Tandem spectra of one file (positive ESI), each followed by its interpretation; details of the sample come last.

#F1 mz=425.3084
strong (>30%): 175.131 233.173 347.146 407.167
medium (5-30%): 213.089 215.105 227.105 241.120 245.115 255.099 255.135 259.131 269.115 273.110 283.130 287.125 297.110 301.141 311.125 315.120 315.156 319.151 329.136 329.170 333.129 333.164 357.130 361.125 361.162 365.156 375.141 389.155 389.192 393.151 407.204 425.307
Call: Tentative composition C21H45O8+. This scan alone may not settle the call. Much of the strong signal is not assigned to this ion. tR 6.0 min.

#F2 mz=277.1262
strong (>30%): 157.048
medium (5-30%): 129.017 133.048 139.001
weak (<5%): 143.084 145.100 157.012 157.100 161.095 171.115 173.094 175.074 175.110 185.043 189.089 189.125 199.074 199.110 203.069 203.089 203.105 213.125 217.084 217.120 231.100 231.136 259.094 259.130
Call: Tentatively Triethyl citrate, CCOC(=O)CC(O)(CC(=O)OCC)C(=O)OCC (C12H20O7, [M+H]+). tR 6.0 min.
Candidates for C12H20O7 [M+H]+, with the chance of each: Triethyl citrate, CCOC(=O)CC(O)(CC(=O)OCC)C(=O)OCC (0.61); none of these (0.39)
Peak assignments: 157.048 C7H9O4+; 133.048 C5H9O4+; 129.017 C5H5O4+

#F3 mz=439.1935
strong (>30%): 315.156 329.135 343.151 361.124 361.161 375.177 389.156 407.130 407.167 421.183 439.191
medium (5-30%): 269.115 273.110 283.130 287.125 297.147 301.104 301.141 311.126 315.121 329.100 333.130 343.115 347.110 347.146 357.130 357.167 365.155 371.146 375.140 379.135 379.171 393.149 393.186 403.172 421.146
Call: Ion C22H31O9+, likely [M+H]+ of C22H30O9; structure open. tR 6.0 min.
Peak assignments: 439.191 C22H31O9+ (precursor); 421.183 C22H29O8+ (loss of H2O); 407.167 C21H27O8+ (loss of CH4O); 403.172 C22H27O7+ (loss of 2 H2O); 389.156 C21H25O7+ (loss of CH6O2); 379.171 C20H27O7+ (loss of C2H4O2); 379.135 C19H23O8+ (loss of C3H8O); 375.177 C21H27O6+ (loss of CH2O2 + H2O); 375.140 C20H23O7+ (loss of C2H8O2); 371.146 C21H23O6+ (loss of CH8O3); 365.155 C19H25O7+ (loss of C3H6O2); 361.161 C20H25O6+ (loss of C2H6O3); 361.124 C19H21O7+ (loss of C3H10O2); 357.167 C21H25O5+ (loss of CH6O4); 357.130 C20H21O6+ (loss of C2H10O3); 347.146 C19H23O6+ (loss of C3H8O3); 343.151 C20H23O5+ (loss of C2H8O4); 343.115 C19H19O6+ (loss of C3H12O3); 333.130 C18H21O6+; 329.135 C19H21O5+; 315.156 C19H23O4+; 301.141 C18H21O4+; 297.147 C19H21O3+; 287.125 C17H19O4+; 273.110 C16H17O4+

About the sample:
Listed for the study as a whole: Synechococcus, environmental samples
Acquired on: Orbitrap Fusion
Preparation in this study: Solid-phase extraction (PPL) of marine DOM; LC-MS/MS in positive mode on an Orbitrap Fusion.
Method: positive mode MS2, Orbitrap Fusion
Material: algal extract diluted in marine DOM
Data set: DOM Interlab-LCMS 2021 - lab20
